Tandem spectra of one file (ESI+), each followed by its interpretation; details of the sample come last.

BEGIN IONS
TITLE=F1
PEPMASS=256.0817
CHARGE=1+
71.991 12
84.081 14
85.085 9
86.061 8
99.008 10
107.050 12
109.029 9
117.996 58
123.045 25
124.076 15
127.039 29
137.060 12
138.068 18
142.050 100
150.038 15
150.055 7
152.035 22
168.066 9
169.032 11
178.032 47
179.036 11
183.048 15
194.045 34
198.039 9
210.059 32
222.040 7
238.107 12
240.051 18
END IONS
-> Tentative composition C11H14NO6+. Confidence 0.77. Retention 3.6 min.
Annotated peaks: 84.081: C5H10N+ | 86.061: C4H8NO+ | 99.008: C4H3O3+ | 107.050: C7H7O+ | 109.029: C6H5O2+ | 123.045: C7H7O2+ | 124.076: C7H10NO+ | 127.039: C6H7O3+ | 137.060: C8H9O2+ | 138.068: C8H10O2+• | 142.050: C6H8NO3+ | 150.055: C8H8NO2+ | 152.035: C7H6NO3+ | 168.066: C8H10NO3+ (loss of C3H4O3) | 194.045: C9H8NO4+ (loss of C2H6O2) | 222.040: C10H8NO5+ (loss of CH6O) | 240.051: C10H10NO6+ (loss of CH4)

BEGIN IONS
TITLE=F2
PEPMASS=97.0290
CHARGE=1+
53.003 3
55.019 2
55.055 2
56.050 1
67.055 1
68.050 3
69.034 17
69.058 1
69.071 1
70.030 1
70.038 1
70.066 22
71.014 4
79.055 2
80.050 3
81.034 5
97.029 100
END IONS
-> Losses from the precursor: CO to 69.034, C2H2O to 55.019. Low-mass fragments fit 81.034 C5H5O+. Retention 3.6 min.

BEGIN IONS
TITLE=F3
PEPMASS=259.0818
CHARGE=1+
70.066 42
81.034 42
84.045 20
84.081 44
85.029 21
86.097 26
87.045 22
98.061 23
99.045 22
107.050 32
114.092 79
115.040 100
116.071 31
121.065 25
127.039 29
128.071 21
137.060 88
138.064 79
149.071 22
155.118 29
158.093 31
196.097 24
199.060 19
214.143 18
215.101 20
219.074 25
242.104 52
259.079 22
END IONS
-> Losses from the precursor: C5H8O4 to 127.039. Low-mass fragments fit 149.071 C8H9N2O+, 128.071 C6H10NO2+, 127.039 C6H7O3+, 121.065 C8H9O+, 116.071 C5H10NO2+, 115.040 C5H7O3+, 107.050 C7H7O+, 99.045 C5H7O2+, 98.061 C5H8NO+, 87.045 C4H7O2+, 85.029 C4H5O2+, 84.081 C5H10N+, 84.045 C4H6NO+, 81.034 C5H5O+. Retention 3.8 min.

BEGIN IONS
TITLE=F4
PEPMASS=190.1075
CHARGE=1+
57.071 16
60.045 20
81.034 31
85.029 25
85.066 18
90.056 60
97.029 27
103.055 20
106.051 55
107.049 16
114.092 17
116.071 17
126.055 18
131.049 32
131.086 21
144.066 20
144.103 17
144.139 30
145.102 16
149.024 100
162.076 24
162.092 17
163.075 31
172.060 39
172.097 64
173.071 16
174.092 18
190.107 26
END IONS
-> Composition C8H16NO4+; not identified further. Confidence 1.00. Retention 3.7 min.
Annotated peaks: 57.071: C4H9+ | 60.045: C2H6NO+ | 81.034: C5H5O+ | 85.029: C4H5O2+ | 85.066: C5H9O+ | 90.056: C3H8NO2+ | 97.029: C5H5O2+ (loss of C3H11NO2) | 106.051: C3H8NO3+ (loss of C5H8O) | 107.049: C7H7O+ (loss of CH9NO3) | 114.092: C6H12NO+ (loss of C2H4O3) | 116.071: C5H10NO2+ (loss of C3H6O2) | 126.055: C6H8NO2+ (loss of C2H8O2) | 144.066: C6H10NO3+ (loss of C2H6O) | 144.103: C7H14NO2+ (loss of CH2O2) | 162.076: C6H12NO4+ (loss of C2H4) | 172.097: C8H14NO3+ (loss of H2O) | 190.107: precursor

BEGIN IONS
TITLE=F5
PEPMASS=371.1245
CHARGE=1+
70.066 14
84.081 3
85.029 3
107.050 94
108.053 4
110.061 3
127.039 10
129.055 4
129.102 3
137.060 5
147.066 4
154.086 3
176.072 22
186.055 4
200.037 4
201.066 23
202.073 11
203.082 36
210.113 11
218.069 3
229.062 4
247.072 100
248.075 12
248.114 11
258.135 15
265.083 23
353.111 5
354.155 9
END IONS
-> Tentative composition C19H19N2O6+. Confidence 0.65. Retention 3.8 min.
Annotated peaks: 70.066: C4H8N+ | 107.050: C7H7O+ | 127.039: C6H7O3+ | 129.055: C6H9O3+ | 137.060: C8H9O2+ | 147.066: C6H11O4+ | 176.072: C10H10NO2+ | 201.066: C11H9N2O2+ | 203.082: C11H11N2O2+ | 229.062: C12H9N2O3+ | 247.072: C12H11N2O4+ | 265.083: C12H13N2O5+

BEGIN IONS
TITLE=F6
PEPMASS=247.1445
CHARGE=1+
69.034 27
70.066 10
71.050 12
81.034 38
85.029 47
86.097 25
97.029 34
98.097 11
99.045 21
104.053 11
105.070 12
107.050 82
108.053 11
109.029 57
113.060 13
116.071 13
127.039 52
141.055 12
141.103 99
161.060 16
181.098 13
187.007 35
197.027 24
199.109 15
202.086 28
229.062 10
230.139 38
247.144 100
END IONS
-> Tentative composition C14H19N2O2+. This ion alone may not settle the call. Confidence 0.68. Retention 3.8 min.
Annotated peaks: 69.034: C4H5O+ | 70.066: C4H8N+ | 71.050: C4H7O+ | 81.034: C5H5O+ | 85.029: C4H5O2+ | 86.097: C5H12N+ | 97.029: C5H5O2+ | 98.097: C6H12N+ | 99.045: C5H7O2+ | 105.070: C8H9+ | 107.050: C7H7O+ | 109.029: C6H5O2+ | 113.060: C6H9O2+ | 116.071: C5H10NO2+ | 141.103: C7H13N2O+ | 161.060: C10H9O2+ (loss of C4H10N2) | 181.098: C9H13N2O2+ (loss of C5H6) | 202.086: C12H12NO2+ (loss of C2H7N) | 247.144: precursor

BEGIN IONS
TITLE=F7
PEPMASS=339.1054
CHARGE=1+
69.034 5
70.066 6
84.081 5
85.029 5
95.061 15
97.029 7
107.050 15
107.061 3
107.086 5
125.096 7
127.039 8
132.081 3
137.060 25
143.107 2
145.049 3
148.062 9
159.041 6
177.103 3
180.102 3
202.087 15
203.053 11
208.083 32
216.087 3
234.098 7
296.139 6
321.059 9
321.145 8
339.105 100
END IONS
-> Losses from the precursor: C6H12O6 to 159.041. Low-mass fragments fit 148.062 C6H6N5+, 132.081 C9H10N+, 127.039 C6H7O3+, 125.096 C8H13O+, 107.086 C8H11+, 107.061 C6H7N2+, 107.050 C7H7O+, 97.029 C5H5O2+, 95.061 C5H7N2+, 85.029 C4H5O2+, 84.081 C5H10N+, 70.066 C4H8N+, 69.034 C4H5O+. Retention 3.7 min.

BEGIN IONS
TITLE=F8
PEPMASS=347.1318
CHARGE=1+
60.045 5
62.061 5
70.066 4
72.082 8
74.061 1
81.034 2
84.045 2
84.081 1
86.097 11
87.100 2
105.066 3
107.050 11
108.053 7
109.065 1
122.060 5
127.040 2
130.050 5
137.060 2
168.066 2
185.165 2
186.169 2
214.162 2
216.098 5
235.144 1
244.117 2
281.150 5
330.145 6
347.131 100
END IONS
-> Low-mass fragments fit 168.066 C8H10NO3+, 127.040 C6H7O3+, 122.060 C7H8NO+, 109.065 C7H9O+, 107.050 C7H7O+, 105.066 C3H9N2O2+, 86.097 C5H12N+, 84.081 C5H10N+, 84.045 C4H6NO+, 81.034 C5H5O+, 74.061 C3H8NO+, 70.066 C4H8N+, 62.061 C2H8NO+, 60.045 C2H6NO+. Retention 3.7 min.

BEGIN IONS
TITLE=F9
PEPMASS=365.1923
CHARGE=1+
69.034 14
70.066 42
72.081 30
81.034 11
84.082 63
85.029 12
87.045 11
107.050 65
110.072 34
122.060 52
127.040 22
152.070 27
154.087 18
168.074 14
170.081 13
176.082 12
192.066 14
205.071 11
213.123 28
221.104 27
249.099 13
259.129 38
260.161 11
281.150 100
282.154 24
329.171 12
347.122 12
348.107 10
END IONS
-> Candidate ion formulas, none certain: C15H29N2O8+ (score 0.92, explains 57%). Top candidate: [M+H]+ of C15H28N2O8. If C15H29N2O8+: main product ions: 281.150 C14H21N2O4+, 259.129 C11H19N2O5+, 249.099 C10H17O7+, 205.071 C8H13O6+, 192.066 C10H10NO3+, 170.081 C8H12NO3+, 154.087 C8H12NO2+, 152.070 C8H10NO2+, 127.040 C6H7O3+, 122.060 C7H8NO+, 107.050 C7H7O+, 87.045 C4H7O2+, 85.029 C4H5O2+, 84.082 C5H10N+, 81.034 C5H5O+, 72.081 C4H10N+, 70.066 C4H8N+, 69.034 C4H5O+. Retention 3.8 min.

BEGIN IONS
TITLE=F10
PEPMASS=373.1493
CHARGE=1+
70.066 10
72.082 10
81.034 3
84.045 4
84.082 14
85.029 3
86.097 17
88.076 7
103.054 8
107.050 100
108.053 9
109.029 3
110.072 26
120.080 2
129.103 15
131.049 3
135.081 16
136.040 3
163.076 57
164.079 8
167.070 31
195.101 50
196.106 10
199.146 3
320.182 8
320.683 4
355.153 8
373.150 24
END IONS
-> Low-mass fragments fit 135.081 C9H11O+, 129.103 C6H13N2O+, 110.072 C5H8N3+, 107.050 C7H7O+, 103.054 C8H7+, 88.076 C4H10NO+, 86.097 C5H12N+, 70.066 C4H8N+. Retention 3.7 min.

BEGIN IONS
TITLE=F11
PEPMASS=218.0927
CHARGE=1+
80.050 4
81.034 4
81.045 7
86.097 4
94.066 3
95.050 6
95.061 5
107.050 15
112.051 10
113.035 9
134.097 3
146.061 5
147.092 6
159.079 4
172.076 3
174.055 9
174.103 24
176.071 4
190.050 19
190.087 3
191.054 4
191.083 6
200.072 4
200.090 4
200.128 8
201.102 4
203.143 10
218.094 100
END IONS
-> Tentative composition C11H12N3O2+. The call may need more than this one scan. Confidence 0.82. Retention 3.8 min.
Annotated peaks: 80.050: C5H6N+ | 81.034: C5H5O+ | 81.045: C4H5N2+ | 94.066: C6H8N+ | 95.050: C6H7O+ | 95.061: C5H7N2+ | 107.050: C7H7O+ | 112.051: C4H6N3O+ | 113.035: C4H5N2O2+ | 134.097: C9H12N+ (loss of C2N2O2) | 146.061: C9H8NO+ (loss of C2H4N2O) | 147.092: C9H11N2+ (loss of C2HNO2) | 174.055: C10H8NO2+ (loss of CH4N2) | 174.103: C10H12N3+ (loss of CO2) | 176.071: C10H10NO2+ (loss of CH2N2) | 191.083: C10H11N2O2+ (loss of HCN) | 218.094: precursor

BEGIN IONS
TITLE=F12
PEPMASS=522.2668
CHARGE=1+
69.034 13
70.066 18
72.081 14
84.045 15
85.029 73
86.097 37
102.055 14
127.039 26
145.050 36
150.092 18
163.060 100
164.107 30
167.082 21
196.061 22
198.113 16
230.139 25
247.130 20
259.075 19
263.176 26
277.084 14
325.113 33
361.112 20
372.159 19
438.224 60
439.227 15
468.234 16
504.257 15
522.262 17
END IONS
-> Losses from the precursor: H2O to 504.257. Low-mass fragments fit 167.082 C8H11N2O2+, 150.092 C9H12NO+, 145.050 C6H9O4+, 127.039 C6H7O3+, 102.055 C4H8NO2+, 86.097 C5H12N+, 85.029 C4H5O2+, 84.045 C4H6NO+, 72.081 C4H10N+, 70.066 C4H8N+, 69.034 C4H5O+. Retention 3.8 min.

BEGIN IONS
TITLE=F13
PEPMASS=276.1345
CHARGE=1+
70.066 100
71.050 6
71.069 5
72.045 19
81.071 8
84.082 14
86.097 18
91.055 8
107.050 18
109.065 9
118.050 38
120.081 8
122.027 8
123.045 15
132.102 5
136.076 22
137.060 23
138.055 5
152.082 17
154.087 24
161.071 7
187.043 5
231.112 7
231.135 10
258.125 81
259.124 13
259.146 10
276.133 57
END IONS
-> Losses from the precursor: H2O to 258.125. Low-mass fragments fit 161.071 C9H9N2O+, 154.087 C8H12NO2+, 152.082 C7H10N3O+, 136.076 C8H10NO+, 132.102 C6H14NO2+, 123.045 C7H7O2+, 120.081 C8H10N+, 118.050 C4H8NO3+, 109.065 C7H9O+, 107.050 C7H7O+, 91.055 C7H7+, 86.097 C5H12N+, 84.082 C5H10N+, 81.071 C6H9+, 71.050 C4H7O+. Retention 3.6 min.

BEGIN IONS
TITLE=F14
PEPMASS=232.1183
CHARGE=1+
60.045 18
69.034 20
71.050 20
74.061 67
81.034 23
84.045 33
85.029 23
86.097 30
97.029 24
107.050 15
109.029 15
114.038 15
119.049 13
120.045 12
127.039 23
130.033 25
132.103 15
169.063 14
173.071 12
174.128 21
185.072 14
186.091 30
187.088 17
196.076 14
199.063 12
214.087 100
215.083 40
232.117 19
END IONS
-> Composition C10H18NO5+; not identified further. This ion alone may not settle the call. Confidence 0.92. Retention 3.8 min.
Annotated peaks: 60.045: C2H6NO+ | 69.034: C4H5O+ | 71.050: C4H7O+ | 74.061: C3H8NO+ | 81.034: C5H5O+ | 84.045: C4H6NO+ | 85.029: C4H5O2+ | 86.097: C5H12N+ | 97.029: C5H5O2+ | 107.050: C7H7O+ | 109.029: C6H5O2+ | 119.049: C8H7O+ | 120.045: C7H6NO+ | 127.039: C6H7O3+ | 132.103: C6H14NO2+ | 232.117: precursor

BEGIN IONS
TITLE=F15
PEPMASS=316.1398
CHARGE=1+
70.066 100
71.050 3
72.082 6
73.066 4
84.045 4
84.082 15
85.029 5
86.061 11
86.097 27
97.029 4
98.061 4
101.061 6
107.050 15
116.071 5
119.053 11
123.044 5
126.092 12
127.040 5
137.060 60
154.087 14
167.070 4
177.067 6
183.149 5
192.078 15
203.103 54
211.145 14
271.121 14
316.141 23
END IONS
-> Tentative composition C15H18N5O3+. Confidence 0.73. Retention 3.8 min.
Annotated peaks: 70.066: C4H8N+ | 72.082: C4H10N+ | 73.066: C4H9O+ | 84.045: C4H6NO+ | 84.082: C5H10N+ | 85.029: C4H5O2+ | 86.061: C4H8NO+ | 86.097: C5H12N+ | 97.029: C5H5O2+ | 101.061: C5H9O2+ | 107.050: C7H7O+ | 116.071: C5H10NO2+ | 123.044: C7H7O2+ | 126.092: C7H12NO+ | 127.040: C6H7O3+ | 137.060: C8H9O2+ | 154.087: C8H12NO2+ | 177.067: C9H9N2O2+ | 192.078: C9H10N3O2+ | 271.121: C14H15N4O2+ (loss of CH3NO) | 316.141: precursor

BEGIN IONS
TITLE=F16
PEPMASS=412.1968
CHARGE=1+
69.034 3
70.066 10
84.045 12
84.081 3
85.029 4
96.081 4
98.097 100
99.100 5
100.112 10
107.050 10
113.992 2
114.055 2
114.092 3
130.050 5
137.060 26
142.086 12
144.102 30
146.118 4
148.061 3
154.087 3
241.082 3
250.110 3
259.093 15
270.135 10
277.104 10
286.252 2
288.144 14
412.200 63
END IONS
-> Tentative composition C20H30NO8+. Confidence 0.58. Retention 3.8 min.
Annotated peaks: 70.066: C4H8N+ | 84.045: C4H6NO+ | 96.081: C6H10N+ | 98.097: C6H12N+ | 100.112: C6H14N+ | 107.050: C7H7O+ | 130.050: C5H8NO3+ | 137.060: C8H9O2+ | 142.086: C7H12NO2+ | 144.102: C7H14NO2+ | 146.118: C7H16NO2+ | 270.135: C13H20NO5+ | 288.144: C13H22NO6+ | 412.200: precursor

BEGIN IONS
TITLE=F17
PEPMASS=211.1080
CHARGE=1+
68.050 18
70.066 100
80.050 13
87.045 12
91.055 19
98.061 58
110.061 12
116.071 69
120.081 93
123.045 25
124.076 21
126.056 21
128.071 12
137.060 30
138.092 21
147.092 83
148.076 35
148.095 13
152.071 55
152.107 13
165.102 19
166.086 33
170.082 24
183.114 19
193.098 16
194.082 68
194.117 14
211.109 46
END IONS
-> Likely formula C10H14N2O3 ([M+H]+, ion C10H15N2O3+). Confidence 0.88. Retention 3.7 min.
Annotated peaks: 68.050: C4H6N+ | 70.066: C4H8N+ | 80.050: C5H6N+ | 87.045: C4H7O2+ | 91.055: C7H7+ | 98.061: C5H8NO+ | 110.061: C6H8NO+ | 116.071: C5H10NO2+ (loss of C5H5NO) | 120.081: C8H10N+ (loss of C2H5NO3) | 123.045: C7H7O2+ (loss of C3H8N2O) | 124.076: C7H10NO+ (loss of C3H5NO2) | 126.056: C6H8NO2+ (loss of C4H7NO) | 128.071: C6H10NO2+ (loss of C4H5NO) | 137.060: C8H9O2+ (loss of C2H6N2O) | 138.092: C8H12NO+ (loss of C2H3NO2) | 147.092: C9H11N2+ (loss of CH2O2 + H2O) | 148.076: C9H10NO+ (loss of CH5NO2) | 152.071: C8H10NO2+ (loss of C2H5NO) | 152.107: C9H14NO+ (loss of CHNO2) | 165.102: C9H13N2O+ (loss of CH2O2) | 166.086: C9H12NO2+ (loss of CH3NO) | 170.082: C8H12NO3+ (loss of C2H3N) | 183.114: C9H15N2O2+ (loss of CO) | 193.098: C10H13N2O2+ (loss of H2O) | 194.082: C10H12NO3+ (loss of NH3) | 211.109: precursor

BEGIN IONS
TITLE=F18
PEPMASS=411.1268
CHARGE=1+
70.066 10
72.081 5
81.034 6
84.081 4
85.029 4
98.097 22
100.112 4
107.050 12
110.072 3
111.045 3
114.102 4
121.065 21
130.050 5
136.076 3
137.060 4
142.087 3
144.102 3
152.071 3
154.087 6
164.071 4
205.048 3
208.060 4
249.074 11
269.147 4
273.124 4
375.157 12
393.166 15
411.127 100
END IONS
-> Losses from the precursor: C6H10O5 to 249.074. Low-mass fragments fit 154.087 C8H12NO2+, 152.071 C8H10NO2+, 144.102 C7H14NO2+, 142.087 C7H12NO2+, 136.076 C8H10NO+, 130.050 C5H8NO3+, 121.065 C8H9O+, 111.045 C6H7O2+, 110.072 C5H8N3+, 107.050 C7H7O+, 100.112 C6H14N+, 98.097 C6H12N+, 85.029 C4H5O2+, 84.081 C5H10N+, 81.034 C5H5O+, 72.081 C4H10N+, 70.066 C4H8N+. Retention 3.7 min.

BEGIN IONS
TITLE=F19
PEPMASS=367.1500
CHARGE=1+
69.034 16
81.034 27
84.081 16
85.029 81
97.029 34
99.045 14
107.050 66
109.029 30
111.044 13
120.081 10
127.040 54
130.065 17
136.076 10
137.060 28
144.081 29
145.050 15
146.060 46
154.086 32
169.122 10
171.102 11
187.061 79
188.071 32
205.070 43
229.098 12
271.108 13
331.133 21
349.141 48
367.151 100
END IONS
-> Tentative composition C17H23N2O7+. Confidence 0.84. Retention 3.8 min.
Chance of each structure for C17H22N2O7 [M+H]+: NC(Cc1c[nH]c2ccccc12)C(=O)OCC1OC(O)C(O)C(O)C1O 0.20 | NC(Cc1c[nH]c2ccccc12)C(=O)OCC1(O)OC(CO)C(O)C1O 0.05 | NC(Cc1c[nH]c2ccccc12)C(=O)OCC1OC(O)(CO)C(O)C1O 0.05 | NC(Cc1c[nH]c2ccccc12)C(=O)OC(C=O)C(O)C(O)C(O)CO 0.04 | other 0.66
Annotated peaks: 69.034: C4H5O+ | 81.034: C5H5O+ | 84.081: C5H10N+ | 85.029: C4H5O2+ | 97.029: C5H5O2+ | 99.045: C5H7O2+ | 107.050: C7H7O+ | 109.029: C6H5O2+ | 111.044: C6H7O2+ | 120.081: C8H10N+ | 127.040: C6H7O3+ | 130.065: C9H8N+ | 136.076: C8H10NO+ | 137.060: C8H9O2+ | 144.081: C10H10N+ | 145.050: C6H9O4+ | 146.060: C9H8NO+ | 154.086: C8H12NO2+ | 169.122: C10H17O2+ | 171.102: C9H15O3+ | 187.061: C8H11O5+ | 188.071: C11H10NO2+ | 229.098: C13H13N2O2+ | 271.108: C15H15N2O3+ (loss of C2H8O4) | 349.141: C17H21N2O6+ (loss of H2O) | 367.151: precursor

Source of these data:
Species: Cyrtopodium glutiniferum
Acquired on: Q Exactive Plus
Preparation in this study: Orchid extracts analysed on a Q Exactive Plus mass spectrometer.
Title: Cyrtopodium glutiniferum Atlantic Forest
